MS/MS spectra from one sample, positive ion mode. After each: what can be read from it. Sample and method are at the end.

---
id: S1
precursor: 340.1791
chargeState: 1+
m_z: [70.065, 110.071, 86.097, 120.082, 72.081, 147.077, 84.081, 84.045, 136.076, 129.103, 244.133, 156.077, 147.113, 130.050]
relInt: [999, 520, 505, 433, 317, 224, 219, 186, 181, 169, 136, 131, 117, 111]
Small ions: 130.050 C5H8NO3+, 86.097 C5H12N+, 84.081 C5H10N+, 84.045 C4H6NO+, 72.081 C4H10N+, 70.065 C4H8N+. Possible markers: 86.097 (leucine or isoleucine immonium), 84.081 (lysine or pipecolate immonium), 84.045 (glutamate or glutamine fragment). No confident formula. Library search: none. RT = 1.1 min

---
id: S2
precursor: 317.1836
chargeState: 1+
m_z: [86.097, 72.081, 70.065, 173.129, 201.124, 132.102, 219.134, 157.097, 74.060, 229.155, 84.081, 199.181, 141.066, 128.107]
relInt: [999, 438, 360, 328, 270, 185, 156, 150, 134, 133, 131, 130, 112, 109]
Likely formula C13H24N4O5 ([M+H]+, ion C13H25N4O5+). This scan alone may not settle the call. Estimated probability 0.74. RT = 1.2 min.
Peak assignments: m/z 229.155 C11H21N2O3+ (C2H4N2O2 lost); m/z 219.134 C9H19N2O4+ (C4H6N2O lost); m/z 201.124 C9H17N2O3+; m/z 199.181 C11H23N2O+; m/z 173.129 C8H17N2O2+; m/z 157.097 C7H13N2O2+; m/z 141.066 C6H9N2O2+; m/z 132.102 C6H14NO2+; m/z 128.107 C7H14NO+; m/z 86.097 C5H12N+; m/z 84.081 C5H10N+; m/z 74.060 C3H8NO+; m/z 72.081 C4H10N+; m/z 70.065 C4H8N+

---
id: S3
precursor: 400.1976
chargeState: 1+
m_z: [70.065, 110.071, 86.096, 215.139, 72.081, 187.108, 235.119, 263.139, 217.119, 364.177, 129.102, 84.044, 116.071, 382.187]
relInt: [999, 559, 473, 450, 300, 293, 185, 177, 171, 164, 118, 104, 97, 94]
Tentatively NC(Cc1cnc[nH]1)C(=O)N1CCCC1C(=O)NC(Cc1ccccc1)C(=O)O or a related isomer (C20H25N5O4, [M+H]+). Estimated probability 0.51. RT = 1.4 min.
Peak assignments: m/z 382.187 C20H24N5O3+ (H2O lost); m/z 364.177 C20H22N5O2+ (2 H2O lost); m/z 263.139 C14H19N2O3+; m/z 235.119 C11H15N4O2+; m/z 217.119 C9H17N2O4+; m/z 215.139 C10H19N2O3+; m/z 187.108 C8H15N2O3+; m/z 129.102 C6H13N2O+; m/z 116.071 C5H10NO2+; m/z 110.071 C5H8N3+; m/z 86.096 C5H12N+; m/z 84.044 C4H6NO+; m/z 72.081 C4H10N+; m/z 70.065 C4H8N+
Chance of each structure for C20H25N5O4 [M+H]+: NC(Cc1cnc[nH]1)C(=O)N1CCCC1C(=O)NC(Cc1ccccc1)C(=O)O: 38%; O=C(O)C(Cc1ccccc1)NC(=O)C(Cc1cnc[nH]1)NC(=O)C1CCCN1: 6%; O=C(O)C(Cc1cnc[nH]1)NC(=O)C(Cc1ccccc1)NC(=O)C1CCCN1: 4%; other: 52%

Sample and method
Organism: Mus musculus
Acquired on: Q-Exactive
Preparation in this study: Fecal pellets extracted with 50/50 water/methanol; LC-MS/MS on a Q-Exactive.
Medium: high-fat diet
Cage: 7
Treatment: room air control
Material: feces
Latitude and longitude as deposited: 32.84 N, 117.26 W
Setting: On counter
Time: collection 2
Dose: 6 weeks
Genotype: LDLR knockout
Extract: 50/50 water/methanol
Study: Mouse Fecal Metabolites
Keywords: Mouse, Fecal, Feces
Repository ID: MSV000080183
